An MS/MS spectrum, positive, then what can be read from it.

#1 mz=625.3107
strong (>30%): 625.3144 [precursor]
medium (5-30%): 491.3041 [C28H43O7+] 623.3283 625.3104 [precursor] 625.3184 [precursor]
weak (<5%): 169.0508 [C8H9O4+] 211.0975 [C11H15O4+] 450.2915 623.3204 623.3322
Annotation: Tentative composition C34H50KO8+. This ion alone may not settle the call.

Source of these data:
MS platform: timsTOF fleX
Study design: Raw timsTOF fleX data were converted to open formats (mzML, imzML) with the TIMSCONVERT workflow to preserve ion mobility data. Samples include extracts from Penicillium atramentosum and Vibrio cholerae, alongside a methanol solvent control.
This injection: method: timsTOF fleX; run type: blank
Title: TIMSCONVERT Raw Data LC-TIMS-MS/MS MALDI-TIMS-qTOF-DD MAALDI-TIMS-qTOF-IMS
